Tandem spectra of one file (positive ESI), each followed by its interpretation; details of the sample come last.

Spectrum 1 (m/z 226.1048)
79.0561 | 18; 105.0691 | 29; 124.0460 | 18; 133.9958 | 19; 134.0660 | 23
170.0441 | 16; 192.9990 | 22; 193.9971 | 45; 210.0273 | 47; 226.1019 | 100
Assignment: Losses from the precursor: C4H8 to 170.0441. Retention time: 8.1 min.

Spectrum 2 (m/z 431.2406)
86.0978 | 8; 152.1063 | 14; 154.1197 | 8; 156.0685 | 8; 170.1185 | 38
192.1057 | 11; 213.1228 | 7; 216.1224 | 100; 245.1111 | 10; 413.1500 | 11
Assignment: The ion at 216.1224 would be the monomer if this is a proton-bound dimer. Low-mass fragments fit 170.1185 C9H16NO2+. Retention time: 8.2 min.

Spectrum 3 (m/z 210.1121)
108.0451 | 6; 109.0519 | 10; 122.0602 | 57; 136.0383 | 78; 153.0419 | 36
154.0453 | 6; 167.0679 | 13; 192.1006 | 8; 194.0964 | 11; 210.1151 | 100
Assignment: Unassigned. Retention time: 8.0 min.

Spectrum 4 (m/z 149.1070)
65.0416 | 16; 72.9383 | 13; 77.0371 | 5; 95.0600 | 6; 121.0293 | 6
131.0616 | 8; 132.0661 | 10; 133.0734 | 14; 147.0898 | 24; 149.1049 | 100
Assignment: Low-mass fragments fit 95.0600 C5H7N2+. Retention time: 8.2 min.

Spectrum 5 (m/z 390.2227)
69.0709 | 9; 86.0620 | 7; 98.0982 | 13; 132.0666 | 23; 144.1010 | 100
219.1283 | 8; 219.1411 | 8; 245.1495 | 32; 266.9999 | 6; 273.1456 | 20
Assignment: Low-mass fragments fit 132.0666 C5H10NO3+, 69.0709 C5H9+. Retention time: 8.1 min.

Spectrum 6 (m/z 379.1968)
72.0832 | 92; 169.0970 | 67 = C8H13N2O2+; 175.0857 | 52; 197.0925 | 35 = C9H13N2O3+; 200.0705 | 100 = C12H10NO2+
214.1174 | 91; 221.0925 | 44 = C11H13N2O3+; 246.0757 | 58 = C13H12NO4+; 263.1059 | 54 = C16H13N3O+•; 280.1337 | 60 = C16H16N4O+•
Assignment: [M+H]+ of C18H26N4O5; probably Val-Asn-Phe, CC(C)C(N)C(=O)NC(CC(N)=O)C(=O)NC(Cc1ccccc1)C(=O)O or a near isomer. Likely class: Polypeptides. Estimated probability 0.74. Retention time: 8.1 min.
Structure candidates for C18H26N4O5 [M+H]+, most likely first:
0.74 Val-Asn-Phe, CC(C)C(N)C(=O)NC(CC(N)=O)C(=O)NC(Cc1ccccc1)C(=O)O
0.26 none of these

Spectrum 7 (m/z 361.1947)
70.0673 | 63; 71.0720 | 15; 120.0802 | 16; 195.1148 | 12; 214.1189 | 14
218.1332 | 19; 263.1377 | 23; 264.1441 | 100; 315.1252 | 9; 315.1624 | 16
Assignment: Best ion formula, uncertain: C19H26N3O4+. What was isolated is the M+1 isotope of that ion. Retention time: 8.2 min.

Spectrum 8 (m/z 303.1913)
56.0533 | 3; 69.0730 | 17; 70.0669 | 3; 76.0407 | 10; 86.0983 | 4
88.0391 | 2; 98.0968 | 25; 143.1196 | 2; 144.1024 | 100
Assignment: Low-mass fragments fit 98.0968 C6H12N+. Formula candidates: C14H27N2O5+, score 0.30. Retention time: 8.1 min.

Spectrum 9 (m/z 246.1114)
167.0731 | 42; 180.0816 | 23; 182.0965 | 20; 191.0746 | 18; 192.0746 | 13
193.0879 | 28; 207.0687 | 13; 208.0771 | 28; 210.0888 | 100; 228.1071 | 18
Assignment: The ion is C14H16NO3+. Retention time: 8.2 min.

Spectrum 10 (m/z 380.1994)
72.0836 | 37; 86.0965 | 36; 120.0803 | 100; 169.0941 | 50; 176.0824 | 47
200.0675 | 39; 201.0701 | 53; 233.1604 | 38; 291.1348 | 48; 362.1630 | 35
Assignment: Best ion formula, uncertain: C18H27N4O5+. What was isolated is the M+1 isotope of that ion. Estimated probability 0.61. Retention time: 8.2 min.

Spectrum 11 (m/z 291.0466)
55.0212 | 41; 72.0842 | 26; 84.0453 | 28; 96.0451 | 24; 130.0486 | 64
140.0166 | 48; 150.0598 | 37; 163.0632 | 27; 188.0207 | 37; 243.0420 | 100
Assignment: Best ion formula, uncertain: C10H15N2O4S2+. Retention time: 8.2 min.

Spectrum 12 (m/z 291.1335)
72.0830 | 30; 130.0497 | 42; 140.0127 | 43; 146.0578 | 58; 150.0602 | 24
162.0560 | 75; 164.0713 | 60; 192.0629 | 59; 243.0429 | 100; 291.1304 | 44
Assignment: Best ion formula, uncertain: C15H19N2O4+. Retention time: 8.1 min.

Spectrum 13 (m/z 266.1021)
56.0521 | 14; 65.0407 | 11; 84.0456 | 82 = C4H6NO+; 91.0555 | 100 = C7H7+; 102.0586 | 14
130.0475 | 58; 135.0578 | 24; 148.0605 | 20 = C5H10NO4+; 166.0311 | 27; 248.1241 | 12
Assignment: Ion C13H16NO5+, likely [M+H]+ of C13H15NO5; structure open. This scan alone may not settle the call. Estimated probability 0.79. Retention time: 8.2 min.

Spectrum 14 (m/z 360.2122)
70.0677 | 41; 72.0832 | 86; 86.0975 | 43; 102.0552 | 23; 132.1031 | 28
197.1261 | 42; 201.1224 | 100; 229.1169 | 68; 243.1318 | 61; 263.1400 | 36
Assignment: The ion is C16H30N3O6+. This scan alone may not settle the call. Retention time: 8.1 min.

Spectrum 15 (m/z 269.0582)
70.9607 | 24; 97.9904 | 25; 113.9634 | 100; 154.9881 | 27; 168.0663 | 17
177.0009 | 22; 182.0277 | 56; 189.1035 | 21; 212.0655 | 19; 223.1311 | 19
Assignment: Losses from the precursor: SO3 to 189.1035. Retention time: 8.2 min.

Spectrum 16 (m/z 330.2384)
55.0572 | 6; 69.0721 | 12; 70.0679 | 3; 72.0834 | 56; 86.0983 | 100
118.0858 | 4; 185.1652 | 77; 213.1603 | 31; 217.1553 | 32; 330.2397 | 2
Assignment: Best ion formula, uncertain: C16H32N3O4+. This scan alone may not settle the call. Some main peaks are unassigned, so the spectrum may be mixed. Retention time: 8.1 min.

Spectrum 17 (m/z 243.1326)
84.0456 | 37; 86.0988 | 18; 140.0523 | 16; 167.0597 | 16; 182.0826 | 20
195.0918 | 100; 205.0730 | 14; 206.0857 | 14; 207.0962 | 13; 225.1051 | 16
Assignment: Not annotated. Retention time: 8.2 min.

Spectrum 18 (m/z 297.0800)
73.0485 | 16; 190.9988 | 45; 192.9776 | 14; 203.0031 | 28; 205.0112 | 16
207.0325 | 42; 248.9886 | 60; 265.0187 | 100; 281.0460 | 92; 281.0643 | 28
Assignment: Reads as siloxane background ion. Estimated probability 0.95. Retention time: 8.0 min.

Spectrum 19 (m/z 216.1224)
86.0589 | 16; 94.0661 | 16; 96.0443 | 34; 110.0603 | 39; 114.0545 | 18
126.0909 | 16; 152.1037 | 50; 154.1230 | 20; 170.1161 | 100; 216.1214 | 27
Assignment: Best ion formula, uncertain: C10H18NO4+. This scan alone may not settle the call. Retention time: 8.2 min.

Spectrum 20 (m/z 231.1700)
55.9437 | 14; 56.9446 | 2; 82.9778 | 21; 86.0975 | 100 = C5H12N+; 118.0856 | 12 = C5H12NO2+
143.0655 | 14; 143.0874 | 14; 155.0615 | 11; 173.0662 | 11; 213.1013 | 13
Assignment: Ion C11H23N2O3+, likely [M+H]+ of C11H22N2O3; structure open. Estimated probability 0.76. Retention time: 8.1 min.
Structure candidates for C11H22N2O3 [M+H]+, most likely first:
0.16 Leucylvaline, CC(C)CC(N)C(=O)NC(C(=O)O)C(C)C
0.84 none of these

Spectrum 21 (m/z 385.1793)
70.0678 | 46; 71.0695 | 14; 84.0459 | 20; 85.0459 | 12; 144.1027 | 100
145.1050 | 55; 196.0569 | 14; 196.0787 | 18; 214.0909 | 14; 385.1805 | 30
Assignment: Best ion formula, uncertain: C17H26N3O7+. What was isolated is the M+1 isotope of that ion. Retention time: 8.1 min.

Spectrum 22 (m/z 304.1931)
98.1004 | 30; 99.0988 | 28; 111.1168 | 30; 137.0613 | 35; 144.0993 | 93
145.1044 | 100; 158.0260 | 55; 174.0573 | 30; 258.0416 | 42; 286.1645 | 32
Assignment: Best ion formula, uncertain: C14H27N2O5+. What was isolated is the M+1 isotope of that ion. Retention time: 8.0 min.

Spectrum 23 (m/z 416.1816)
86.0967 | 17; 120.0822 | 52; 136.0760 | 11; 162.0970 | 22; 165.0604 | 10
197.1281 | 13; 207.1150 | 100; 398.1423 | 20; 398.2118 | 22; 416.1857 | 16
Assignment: Ion C21H26N3O6+, likely [M+H]+ of C21H25N3O6; structure open. Retention time: 8.2 min.

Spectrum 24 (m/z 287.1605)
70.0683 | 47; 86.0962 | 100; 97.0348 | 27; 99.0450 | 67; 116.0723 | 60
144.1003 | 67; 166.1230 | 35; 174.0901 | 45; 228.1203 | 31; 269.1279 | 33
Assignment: Low-mass fragments fit 99.0450 C5H7O2+, 86.0962 C5H12N+. Commonly read as 86.0962 (leucine or isoleucine immonium), though other structures fit. Retention time: 8.0 min.

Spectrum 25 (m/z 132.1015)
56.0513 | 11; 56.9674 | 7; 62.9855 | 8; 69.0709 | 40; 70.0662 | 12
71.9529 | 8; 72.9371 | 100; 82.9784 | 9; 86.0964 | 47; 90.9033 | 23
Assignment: The ion is C6H14NO2+. Some main peaks are unassigned, so the spectrum may be mixed. Retention time: 8.1 min.

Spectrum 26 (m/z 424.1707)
120.0815 | 89 = C8H10N+; 148.0605 | 48 = C5H10NO4+; 162.0925 | 33 = C10H12NO+; 170.0491 | 29 = C10H6N2O+•; 190.0897 | 39
204.1207 | 39; 235.0912 | 100; 364.1487 | 26 = C17H22N3O6+; 406.1277 | 28; 424.1663 | 46
Assignment: Ion C19H26N3O8+, likely [M+H]+ of C19H25N3O8; structure open. Estimated probability 0.79. Retention time: 8.1 min.
Structure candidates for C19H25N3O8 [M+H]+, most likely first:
0.06 Phe-Glu-Glu, NC(Cc1ccccc1)C(=O)NC(CCC(=O)O)C(=O)NC(CCC(=O)O)C(=O)O
0.04 COC(=O)C(O)(O)C(=O)CNC(=O)C(C)NC(=O)C(Cc1ccccc1)NC(C)=O
0.04 CC(=O)NC(Cc1ccccc1)C(=O)NC(CO)C(=O)NC(CCC(=O)O)C(=O)O (in silico)
0.03 CC(=O)NC(Cc1ccccc1)C(=O)NC(CC(=O)O)C(=O)NC(C(=O)O)C(C)O (in silico)
0.83 none of these

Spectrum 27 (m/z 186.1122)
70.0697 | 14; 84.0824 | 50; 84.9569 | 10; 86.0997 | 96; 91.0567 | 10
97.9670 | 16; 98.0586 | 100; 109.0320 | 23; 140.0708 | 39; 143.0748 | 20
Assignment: Best ion formula, uncertain: C9H16NO3+. This ion alone may not settle the call. Some main peaks are unassigned, so the spectrum may be mixed. Retention time: 8.1 min.

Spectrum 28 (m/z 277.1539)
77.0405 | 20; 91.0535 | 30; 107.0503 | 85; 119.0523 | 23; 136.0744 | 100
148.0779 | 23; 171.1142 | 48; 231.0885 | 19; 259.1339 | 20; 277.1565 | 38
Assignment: The ion is C15H21N2O3+. Retention time: 8.2 min.

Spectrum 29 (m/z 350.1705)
70.0686 | 30; 116.0723 | 36; 120.0807 | 43 = C8H10N+; 144.0779 | 39 = C5H10N3O2+; 160.0899 | 11
162.0919 | 46 = C10H12NO+; 207.1138 | 100 = C11H15N2O2+; 212.0348 | 11; 233.1084 | 13 = C16H13N2+; 304.1635 | 18
Assignment: [M+H]+ of C17H23N3O5; a weak lead is Ser-Phe-Pro, NC(CO)C(=O)NC(Cc1ccccc1)C(=O)N1CCCC1C(=O)O or something close to it. Estimated probability 0.51. Retention time: 8.1 min.
Structure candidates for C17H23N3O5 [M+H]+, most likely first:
0.42 Ser-Phe-Pro, NC(CO)C(=O)NC(Cc1ccccc1)C(=O)N1CCCC1C(=O)O
0.05 Phe-Ser-Pro, NC(Cc1ccccc1)C(=O)NC(CO)C(=O)N1CCCC1C(=O)O
0.53 none of these

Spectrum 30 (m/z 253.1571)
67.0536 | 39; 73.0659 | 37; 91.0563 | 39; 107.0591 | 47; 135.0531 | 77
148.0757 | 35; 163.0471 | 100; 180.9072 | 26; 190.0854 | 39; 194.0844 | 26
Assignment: Losses from the precursor: C3H9N to 194.0844. Low-mass fragments fit 73.0659 C4H9O+. Retention time: 8.0 min.

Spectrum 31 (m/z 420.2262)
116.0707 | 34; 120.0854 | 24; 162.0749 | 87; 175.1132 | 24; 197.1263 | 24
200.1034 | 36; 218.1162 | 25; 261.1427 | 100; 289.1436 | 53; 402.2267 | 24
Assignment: Low-mass fragments fit 116.0707 C5H10NO2+. Retention time: 8.0 min.

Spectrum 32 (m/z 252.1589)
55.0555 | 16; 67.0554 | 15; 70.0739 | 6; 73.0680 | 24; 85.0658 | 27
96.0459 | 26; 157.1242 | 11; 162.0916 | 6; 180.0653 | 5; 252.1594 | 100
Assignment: Low-mass fragments fit 85.0658 C5H9O+, 67.0554 C5H7+, 55.0555 C4H7+. Retention time: 8.0 min.

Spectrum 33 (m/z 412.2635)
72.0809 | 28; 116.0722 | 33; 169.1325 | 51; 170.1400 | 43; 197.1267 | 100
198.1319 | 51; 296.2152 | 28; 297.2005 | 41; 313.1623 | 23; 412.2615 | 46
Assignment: Best ion formula, uncertain: C20H35N4O5+. What was isolated is the M+1 isotope of that ion. Retention time: 8.1 min.

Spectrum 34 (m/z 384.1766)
70.0673 | 43; 84.0457 | 33 = C4H6NO+; 102.0553 | 5 = C4H8NO2+; 144.1018 | 100 = C7H14NO2+; 167.0815 | 12 = C8H11N2O2+
195.0762 | 12 = C9H11N2O3+; 213.0887 | 10 = C9H13N2O4+; 241.0784 | 8; 255.1361 | 5 = C12H19N2O4+; 384.1721 | 5
Assignment: Best ion formula, uncertain: C17H26N3O7+. Estimated probability 0.79. Retention time: 8.1 min.

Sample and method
Source given for the study: vinegar
Acquired on: Agilent 5977B,  TripleTOF5600
Material: commercial vinegar
Dataset: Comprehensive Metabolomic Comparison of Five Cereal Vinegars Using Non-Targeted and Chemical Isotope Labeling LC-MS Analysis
